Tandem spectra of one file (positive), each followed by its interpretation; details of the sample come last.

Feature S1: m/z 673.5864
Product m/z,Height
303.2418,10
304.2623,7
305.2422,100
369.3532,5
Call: Ion formula C45H78NaO2+; adduct and structure open. A better scan would help confirm this. Retention time: 29.3 min.

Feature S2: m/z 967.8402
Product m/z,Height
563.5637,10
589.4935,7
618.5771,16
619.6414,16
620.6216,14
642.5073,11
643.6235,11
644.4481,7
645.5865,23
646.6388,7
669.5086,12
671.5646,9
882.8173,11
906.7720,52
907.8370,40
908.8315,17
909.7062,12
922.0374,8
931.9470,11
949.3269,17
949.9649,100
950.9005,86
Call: Tentative composition C61H111N2O6+. This ion alone may not settle the call. Retention time: 27.8 min.

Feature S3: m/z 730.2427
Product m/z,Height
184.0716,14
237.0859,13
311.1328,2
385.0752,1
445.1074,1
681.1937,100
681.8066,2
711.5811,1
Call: Formula candidates: C34H40N3O15+ (89% of fragment height). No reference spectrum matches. Retention time: 18.5 min.

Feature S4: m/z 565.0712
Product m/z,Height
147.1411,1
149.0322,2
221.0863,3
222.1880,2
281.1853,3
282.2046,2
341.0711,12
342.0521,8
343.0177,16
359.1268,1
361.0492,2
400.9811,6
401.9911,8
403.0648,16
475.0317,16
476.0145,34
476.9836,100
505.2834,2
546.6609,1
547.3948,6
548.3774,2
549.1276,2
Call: Likely siloxane background ion. A better scan would help confirm this. Retention time: 17.3 min.

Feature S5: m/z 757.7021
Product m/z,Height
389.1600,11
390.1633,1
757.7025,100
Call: Tentative composition C48H94NaO4+. This ion alone may not settle the call. Retention time: 29.0 min.

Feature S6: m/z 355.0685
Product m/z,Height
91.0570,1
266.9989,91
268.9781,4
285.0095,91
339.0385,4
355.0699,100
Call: Likely siloxane background ion. Retention time: 18.8 min.

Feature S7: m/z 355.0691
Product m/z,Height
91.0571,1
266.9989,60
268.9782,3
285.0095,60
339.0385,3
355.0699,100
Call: Likely siloxane background ion. Retention time: 17.5 min.

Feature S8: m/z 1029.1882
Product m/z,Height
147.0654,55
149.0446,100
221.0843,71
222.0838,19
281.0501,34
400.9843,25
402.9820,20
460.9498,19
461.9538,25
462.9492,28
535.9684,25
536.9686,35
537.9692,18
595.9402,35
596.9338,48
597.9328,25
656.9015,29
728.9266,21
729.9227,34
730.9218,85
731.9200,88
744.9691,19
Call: Small ions: 149.0446 C5H9O5+, 147.0654 C6H11O4+. Formula: undetermined. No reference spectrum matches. Retention time: 22.5 min.

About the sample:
Sample origin: Homo sapiens
Material: plasma
Method: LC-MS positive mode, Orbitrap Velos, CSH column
Extract: modified Folch chloroform/methanol
Data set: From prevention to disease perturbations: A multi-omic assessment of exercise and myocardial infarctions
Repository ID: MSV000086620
